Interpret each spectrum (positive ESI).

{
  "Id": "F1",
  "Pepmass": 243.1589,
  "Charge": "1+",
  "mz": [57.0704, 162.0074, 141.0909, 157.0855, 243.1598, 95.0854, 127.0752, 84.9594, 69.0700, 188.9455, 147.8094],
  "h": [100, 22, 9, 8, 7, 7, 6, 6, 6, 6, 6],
  "ion": ["C4H9+", "", "C8H13O2+", "C8H13O3+", "precursor", "C7H11+", "C7H11O2+", "", "C5H9+", "", ""]
}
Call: Tentative composition C13H23O4+. Eluted at 4.2 min.

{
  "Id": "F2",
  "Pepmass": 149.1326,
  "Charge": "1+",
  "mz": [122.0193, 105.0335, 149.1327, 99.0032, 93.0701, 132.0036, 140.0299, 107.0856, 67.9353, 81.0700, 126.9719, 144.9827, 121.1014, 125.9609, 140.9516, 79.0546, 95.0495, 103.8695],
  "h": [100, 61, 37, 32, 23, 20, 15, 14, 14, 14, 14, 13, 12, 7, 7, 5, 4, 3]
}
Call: Tentative composition C11H17+. Some main peaks are unassigned, so the spectrum may be mixed. Eluted at 4.2 min.

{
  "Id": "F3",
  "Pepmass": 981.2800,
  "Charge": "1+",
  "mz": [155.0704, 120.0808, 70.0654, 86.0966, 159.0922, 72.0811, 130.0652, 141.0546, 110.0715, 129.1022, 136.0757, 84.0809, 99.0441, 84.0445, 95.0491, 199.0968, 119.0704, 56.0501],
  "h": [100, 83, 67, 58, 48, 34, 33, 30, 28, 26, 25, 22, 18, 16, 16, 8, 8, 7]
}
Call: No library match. No confident formula. By mass alone: 159.0922 C10H11N2+, 155.0704 C8H11O3+, 136.0757 C8H10NO+, 130.0652 C9H8N+, 120.0808 C8H10N+, 119.0704 C5H11O3+, 99.0441 C5H7O2+, 95.0491 C6H7O+, 86.0966 C5H12N+, 84.0809 C5H10N+, 84.0445 C4H6NO+, 72.0811 C4H10N+, 70.0654 C4H8N+, 56.0501 C3H6N+. Eluted at 4.9 min.

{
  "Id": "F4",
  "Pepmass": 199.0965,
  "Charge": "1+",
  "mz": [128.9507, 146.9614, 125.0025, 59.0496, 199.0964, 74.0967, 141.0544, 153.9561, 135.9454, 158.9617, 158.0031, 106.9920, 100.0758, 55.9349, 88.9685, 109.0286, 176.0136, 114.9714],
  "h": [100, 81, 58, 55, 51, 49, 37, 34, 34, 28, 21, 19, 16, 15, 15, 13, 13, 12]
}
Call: Ion formula C10H15O4+; adduct and structure open. This ion alone may not settle the call. Some main peaks are unassigned, so the spectrum may be mixed. Eluted at 4.4 min.

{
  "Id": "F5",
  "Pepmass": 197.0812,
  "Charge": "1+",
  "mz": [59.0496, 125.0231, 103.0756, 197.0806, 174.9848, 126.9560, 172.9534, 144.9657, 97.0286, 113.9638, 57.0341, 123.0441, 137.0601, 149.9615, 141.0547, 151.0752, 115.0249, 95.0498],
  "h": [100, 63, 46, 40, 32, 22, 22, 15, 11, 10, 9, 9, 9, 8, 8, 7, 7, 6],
  "ion": ["C3H7O+", "C6H5O3+", "", "precursor", "", "", "", "", "C5H5O2+", "", "C3H5O+", "C7H7O2+", "C8H9O2+", "", "C7H9O3+", "C9H11O2+", "", "C6H7O+"]
}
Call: Tentative composition C10H13O4+. Eluted at 1.0 min.

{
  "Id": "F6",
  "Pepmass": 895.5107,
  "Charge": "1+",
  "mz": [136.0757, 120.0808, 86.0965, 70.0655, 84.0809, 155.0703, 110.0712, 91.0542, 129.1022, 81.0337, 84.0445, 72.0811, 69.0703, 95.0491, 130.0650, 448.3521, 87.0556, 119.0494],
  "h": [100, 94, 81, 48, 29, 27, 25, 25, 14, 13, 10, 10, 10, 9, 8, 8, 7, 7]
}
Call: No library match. No confident formula. By mass alone: 155.0703 C8H11O3+, 136.0757 C8H10NO+, 130.0650 C9H8N+, 129.1022 C6H13N2O+, 120.0808 C8H10N+, 110.0712 C5H8N3+, 91.0542 C7H7+, 87.0556 C3H7N2O+, 86.0965 C5H12N+, 84.0809 C5H10N+, 84.0445 C4H6NO+, 81.0337 C5H5O+, 72.0811 C4H10N+, 70.0655 C4H8N+, 69.0703 C5H9+. Eluted at 4.5 min.

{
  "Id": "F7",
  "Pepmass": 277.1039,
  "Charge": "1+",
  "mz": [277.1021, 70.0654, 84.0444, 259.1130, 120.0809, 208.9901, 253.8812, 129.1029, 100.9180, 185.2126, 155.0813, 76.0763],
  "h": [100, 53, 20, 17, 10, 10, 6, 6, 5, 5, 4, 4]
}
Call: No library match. No confident formula. By mass alone: 129.1029 C6H13N2O+, 84.0444 C4H6NO+, 76.0763 C3H10NO+, 70.0654 C4H8N+. Eluted at 0.8 min.

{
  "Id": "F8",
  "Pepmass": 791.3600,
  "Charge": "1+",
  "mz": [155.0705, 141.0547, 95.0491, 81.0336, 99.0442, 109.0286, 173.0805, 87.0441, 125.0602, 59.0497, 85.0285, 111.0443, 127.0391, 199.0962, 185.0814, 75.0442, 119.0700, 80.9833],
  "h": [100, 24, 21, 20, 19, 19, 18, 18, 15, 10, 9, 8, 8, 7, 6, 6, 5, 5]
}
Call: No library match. No confident formula. By mass alone: 155.0705 C8H11O3+, 141.0547 C7H9O3+, 127.0391 C6H7O3+, 125.0602 C7H9O2+, 119.0700 C5H11O3+, 111.0443 C6H7O2+, 109.0286 C6H5O2+, 99.0442 C5H7O2+, 95.0491 C6H7O+, 87.0441 C4H7O2+, 85.0285 C4H5O2+, 81.0336 C5H5O+, 75.0442 C3H7O2+, 59.0497 C3H7O+. Eluted at 5.0 min.

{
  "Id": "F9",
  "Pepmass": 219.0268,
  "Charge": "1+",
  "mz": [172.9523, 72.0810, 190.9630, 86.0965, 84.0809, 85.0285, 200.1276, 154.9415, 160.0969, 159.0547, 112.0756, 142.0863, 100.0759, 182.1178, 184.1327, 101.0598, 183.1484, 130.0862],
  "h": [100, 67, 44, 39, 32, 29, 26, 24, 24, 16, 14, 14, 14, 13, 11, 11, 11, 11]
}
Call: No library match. No confident formula. By mass alone: 85.0285 C4H5O2+. Eluted at 0.3 min.

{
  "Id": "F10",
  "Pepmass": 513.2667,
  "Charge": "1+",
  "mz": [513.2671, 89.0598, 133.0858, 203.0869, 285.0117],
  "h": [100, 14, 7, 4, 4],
  "ion": ["precursor", "C4H9O2+ from *CCOCCO", "C6H13O3+ from *CCOCCOCCO", "", ""]
}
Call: Likely OCCOCCOCCOCCOCCOCCOCCOCCOCCOc1ccccc1 (C24H42O10, [M+Na]+). This ion alone may not settle the call. Eluted at 4.1 min.

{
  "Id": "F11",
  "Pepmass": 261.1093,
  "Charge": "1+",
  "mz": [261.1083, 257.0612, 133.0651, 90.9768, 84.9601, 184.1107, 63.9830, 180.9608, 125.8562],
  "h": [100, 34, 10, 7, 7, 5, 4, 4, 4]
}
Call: Tentative composition C13H18NaO4+. This ion alone may not settle the call. Eluted at 4.1 min.

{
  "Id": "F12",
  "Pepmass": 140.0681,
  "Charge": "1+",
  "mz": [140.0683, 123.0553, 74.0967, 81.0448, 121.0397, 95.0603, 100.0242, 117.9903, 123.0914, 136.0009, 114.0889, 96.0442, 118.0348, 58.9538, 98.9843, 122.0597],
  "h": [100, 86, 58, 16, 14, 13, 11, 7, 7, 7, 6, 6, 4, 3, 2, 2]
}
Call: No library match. No confident formula. By mass alone: 95.0603 C5H7N2+, 81.0448 C4H5N2+. Eluted at 0.2 min.

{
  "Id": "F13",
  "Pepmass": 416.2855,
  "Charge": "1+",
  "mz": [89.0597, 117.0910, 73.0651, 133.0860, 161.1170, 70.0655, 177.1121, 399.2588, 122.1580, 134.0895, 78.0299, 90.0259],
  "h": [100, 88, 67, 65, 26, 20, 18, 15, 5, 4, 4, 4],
  "ion": ["C4H9O2+", "C6H13O2+ from *CCOCCOCC", "C4H9O+ from *CCOCC", "C6H13O3+", "C8H17O3+ from *CCOCCOCCOCC", "", "C8H17O4+", "C18H39O9+", "", "", "", ""]
}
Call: Likely 3,6,9,12,15,18,21,24-octaoxahexacosan-1-ol, CCOCCOCCOCCOCCOCCOCCOCCOCCO (C18H38O9, [M+NH4]+). Class: Organooxygen compounds. Eluted at 3.1 min.
Structure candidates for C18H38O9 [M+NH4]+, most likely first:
- 3,6,9,12,15,18,21,24-octaoxahexacosan-1-ol, CCOCCOCCOCCOCCOCCOCCOCCOCCO 0.73
- none of these 0.27

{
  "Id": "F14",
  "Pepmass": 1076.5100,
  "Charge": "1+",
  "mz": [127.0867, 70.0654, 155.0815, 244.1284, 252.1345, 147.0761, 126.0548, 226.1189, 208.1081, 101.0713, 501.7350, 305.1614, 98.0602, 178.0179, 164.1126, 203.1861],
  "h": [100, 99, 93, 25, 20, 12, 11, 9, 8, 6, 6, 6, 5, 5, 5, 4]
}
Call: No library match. No confident formula. By mass alone: 155.0815 C7H11N2O2+, 147.0761 C5H11N2O3+, 127.0867 C6H11N2O+, 101.0713 C4H9N2O+, 98.0602 C5H8NO+, 70.0654 C4H8N+. Eluted at 0.5 min.

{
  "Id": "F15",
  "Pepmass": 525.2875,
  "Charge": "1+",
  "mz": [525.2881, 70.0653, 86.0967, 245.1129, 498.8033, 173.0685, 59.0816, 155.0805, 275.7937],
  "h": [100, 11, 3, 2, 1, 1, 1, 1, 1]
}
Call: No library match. No confident formula. By mass alone: 86.0967 C5H12N+, 70.0653 C4H8N+. Eluted at 2.9 min.

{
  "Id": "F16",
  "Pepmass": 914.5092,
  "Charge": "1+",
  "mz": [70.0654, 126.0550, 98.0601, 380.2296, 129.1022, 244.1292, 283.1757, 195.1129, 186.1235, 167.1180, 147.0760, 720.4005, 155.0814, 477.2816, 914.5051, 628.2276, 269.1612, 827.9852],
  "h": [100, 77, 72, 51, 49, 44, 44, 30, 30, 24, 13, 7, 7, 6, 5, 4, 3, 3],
  "ion": ["C4H8N+", "C6H8NO2+", "C5H8NO+", "", "C6H13N2O+", "C10H18N3O4+", "", "C10H15N2O2+", "C8H16N3O2+", "C9H15N2O+", "C5H11N2O3+", "", "C7H11N2O2+", "", "precursor", "", "", ""]
}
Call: Tentative composition C43H68N11O11+. Eluted at 0.6 min.

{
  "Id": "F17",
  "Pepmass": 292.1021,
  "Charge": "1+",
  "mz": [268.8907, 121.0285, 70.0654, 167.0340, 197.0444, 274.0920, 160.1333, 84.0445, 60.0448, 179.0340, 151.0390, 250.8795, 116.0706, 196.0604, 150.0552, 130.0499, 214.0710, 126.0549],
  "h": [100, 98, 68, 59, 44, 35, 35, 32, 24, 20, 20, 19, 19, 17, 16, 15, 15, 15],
  "ion": ["", "C7H5O2+", "C4H8N+", "C8H7O4+", "C9H9O5+", "C11H16NO7+", "C8H18NO2+", "C4H6NO+", "C2H6NO+", "C9H7O4+", "C8H7O3+", "", "C5H10NO2+", "C9H10NO4+", "C8H8NO2+", "C5H8NO3+", "C9H12NO5+", "C6H8NO2+"]
}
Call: Ion formula C11H18NO8+; adduct and structure open. Eluted at 0.3 min.

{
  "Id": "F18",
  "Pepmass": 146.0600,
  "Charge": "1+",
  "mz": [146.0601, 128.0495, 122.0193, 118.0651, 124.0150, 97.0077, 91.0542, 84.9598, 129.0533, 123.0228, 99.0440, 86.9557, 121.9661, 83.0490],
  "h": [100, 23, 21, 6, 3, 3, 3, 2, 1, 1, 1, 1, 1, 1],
  "ion": ["precursor", "C9H6N+", "", "C8H8N+", "", "", "C7H7+", "", "", "", "", "", "", ""]
}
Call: Ion formula C9H8NO+; adduct and structure open. A better scan would help confirm this. Eluted at 1.9 min.

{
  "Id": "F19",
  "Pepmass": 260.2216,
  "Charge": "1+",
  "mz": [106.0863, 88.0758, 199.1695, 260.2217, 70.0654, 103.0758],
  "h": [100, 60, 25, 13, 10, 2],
  "ion": ["C4H12NO2+ from *N(CCO)CCO", "C4H10NO+", "C12H23O2+", "precursor", "C4H8N+", ""]
}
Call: Likely N,N-bis(2-hydroxyethyl)decanamide, CCCCCCCCCC(=O)N(CCO)CCO (C14H29NO3, [M+H]+). Class: Fatty Acyls. Eluted at 4.7 min.
Structure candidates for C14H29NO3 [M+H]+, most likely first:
- N,N-bis(2-hydroxyethyl)decanamide, CCCCCCCCCC(=O)N(CCO)CCO 0.77
- none of these 0.23

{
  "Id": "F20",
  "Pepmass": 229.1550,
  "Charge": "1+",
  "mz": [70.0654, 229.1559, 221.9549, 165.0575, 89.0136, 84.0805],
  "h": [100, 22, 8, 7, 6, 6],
  "ion": ["C4H8N+", "precursor", "", "", "", "C5H10N+"]
}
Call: Ion C11H21N2O3+, likely [M+H]+ of C11H20N2O3; structure open. Eluted at 1.4 min.
Structure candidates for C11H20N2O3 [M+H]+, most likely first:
- Pro-ile, CCC(C)C(NC(=O)C1CCCN1)C(=O)O 0.14
- none of these 0.86

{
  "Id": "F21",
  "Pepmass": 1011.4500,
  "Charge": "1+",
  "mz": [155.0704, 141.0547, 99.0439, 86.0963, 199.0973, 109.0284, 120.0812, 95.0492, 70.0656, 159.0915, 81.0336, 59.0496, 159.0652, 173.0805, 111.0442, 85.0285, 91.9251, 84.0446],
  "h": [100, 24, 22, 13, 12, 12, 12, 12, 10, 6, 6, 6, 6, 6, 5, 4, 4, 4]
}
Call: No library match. No confident formula. By mass alone: 159.0915 C10H11N2+, 155.0704 C8H11O3+, 141.0547 C7H9O3+, 120.0812 C8H10N+, 111.0442 C6H7O2+, 109.0284 C6H5O2+, 95.0492 C6H7O+, 86.0963 C5H12N+, 81.0336 C5H5O+, 70.0656 C4H8N+, 59.0496 C3H7O+. Eluted at 5.2 min.

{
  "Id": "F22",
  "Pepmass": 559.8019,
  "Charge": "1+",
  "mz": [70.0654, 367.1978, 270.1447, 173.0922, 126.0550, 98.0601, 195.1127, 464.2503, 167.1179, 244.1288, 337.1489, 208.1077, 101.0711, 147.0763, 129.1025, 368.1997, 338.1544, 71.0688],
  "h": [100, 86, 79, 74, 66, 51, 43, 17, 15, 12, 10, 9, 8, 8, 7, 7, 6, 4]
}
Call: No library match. No confident formula. By mass alone: 173.0922 C7H13N2O3+, 167.1179 C9H15N2O+, 147.0763 C5H11N2O3+, 129.1025 C6H13N2O+, 126.0550 C6H8NO2+, 101.0711 C4H9N2O+, 98.0601 C5H8NO+, 70.0654 C4H8N+. Eluted at 0.6 min.

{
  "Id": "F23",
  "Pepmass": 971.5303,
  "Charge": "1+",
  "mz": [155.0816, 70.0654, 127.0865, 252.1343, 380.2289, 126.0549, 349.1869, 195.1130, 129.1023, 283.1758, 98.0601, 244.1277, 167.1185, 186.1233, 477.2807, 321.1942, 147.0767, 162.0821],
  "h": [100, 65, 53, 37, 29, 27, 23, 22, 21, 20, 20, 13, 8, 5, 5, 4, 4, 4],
  "ion": ["C7H11N2O2+", "C4H8N+", "C6H11N2O+", "C12H18N3O3+", "", "C6H8NO2+", "", "C10H15N2O2+", "C6H13N2O+", "", "C5H8NO+", "", "C9H15N2O+", "C8H16N3O2+", "", "", "", ""]
}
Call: Tentative composition C45H71N12O12+. Eluted at 0.7 min.
Structure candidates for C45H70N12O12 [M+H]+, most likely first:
- NCCCCC(NC(=O)CNC(=O)C1CCCN1C(=O)C1CCCN1C(=O)C1CCCN1C(=O)C1CCCN1C(=O)C1CCCN1C(=O)CN)C(=O)N1CCCC1C(=O)NC(CCC(N)=O)C(=O)O (in silico) 0.11
- none of these 0.89

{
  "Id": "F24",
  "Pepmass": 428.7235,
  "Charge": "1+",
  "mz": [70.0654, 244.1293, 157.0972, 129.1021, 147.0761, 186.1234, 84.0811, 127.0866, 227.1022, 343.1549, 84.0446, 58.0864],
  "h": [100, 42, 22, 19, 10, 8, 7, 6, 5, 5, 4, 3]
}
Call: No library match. No confident formula. By mass alone: 157.0972 C7H13N2O2+, 147.0761 C5H11N2O3+, 127.0866 C6H11N2O+, 84.0811 C5H10N+, 70.0654 C4H8N+. Eluted at 0.8 min.

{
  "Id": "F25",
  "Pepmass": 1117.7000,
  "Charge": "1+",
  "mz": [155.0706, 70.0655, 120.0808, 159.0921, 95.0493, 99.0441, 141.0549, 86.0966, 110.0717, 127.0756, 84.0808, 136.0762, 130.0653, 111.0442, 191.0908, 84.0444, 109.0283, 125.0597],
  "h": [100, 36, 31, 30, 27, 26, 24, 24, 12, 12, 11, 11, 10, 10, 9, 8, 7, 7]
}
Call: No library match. No confident formula. By mass alone: 159.0921 C10H11N2+, 155.0706 C8H11O3+, 141.0549 C7H9O3+, 136.0762 C8H10NO+, 130.0653 C9H8N+, 127.0756 C7H11O2+, 125.0597 C7H9O2+, 120.0808 C8H10N+, 111.0442 C6H7O2+, 99.0441 C5H7O2+, 95.0493 C6H7O+, 86.0966 C5H12N+, 84.0808 C5H10N+, 84.0444 C4H6NO+, 70.0655 C4H8N+. Eluted at 5.2 min.

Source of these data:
Species: Homo sapiens
Instrument: Q Exactive
Preparation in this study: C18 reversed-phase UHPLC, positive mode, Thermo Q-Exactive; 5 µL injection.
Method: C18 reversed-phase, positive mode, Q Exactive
Time: 19:00
Dataset: SEED - - part 1 Jan 2018
